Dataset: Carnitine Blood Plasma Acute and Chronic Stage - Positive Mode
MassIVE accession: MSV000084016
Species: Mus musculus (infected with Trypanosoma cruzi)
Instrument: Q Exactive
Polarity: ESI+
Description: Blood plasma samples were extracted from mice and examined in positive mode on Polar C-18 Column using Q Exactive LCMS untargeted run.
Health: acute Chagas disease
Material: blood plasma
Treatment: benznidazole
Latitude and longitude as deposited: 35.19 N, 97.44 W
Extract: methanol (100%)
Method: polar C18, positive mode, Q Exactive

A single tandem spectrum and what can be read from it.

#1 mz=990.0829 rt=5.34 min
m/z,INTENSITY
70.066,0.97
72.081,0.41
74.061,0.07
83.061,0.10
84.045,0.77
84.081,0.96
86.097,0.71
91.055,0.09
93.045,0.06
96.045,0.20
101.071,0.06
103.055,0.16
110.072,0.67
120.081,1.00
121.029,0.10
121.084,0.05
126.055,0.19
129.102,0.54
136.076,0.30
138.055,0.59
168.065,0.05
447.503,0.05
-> Small ions: 138.055 C7H8NO2+, 136.076 C8H10NO+, 126.055 C6H8NO2+, 120.081 C8H10N+, 110.072 C5H8N3+, 103.055 C8H7+, 101.071 C4H9N2O+, 96.045 C5H6NO+, 93.045 C5H5N2+, 91.055 C7H7+, 86.097 C5H12N+, 84.081 C5H10N+, 84.045 C4H6NO+, 83.061 C4H7N2+, 74.061 C3H8NO+, 72.081 C4H10N+, 70.066 C4H8N+. Possible markers: 136.076 (tyrosine immonium), 120.081 (phenylalanine immonium), 110.072 (histidine immonium).
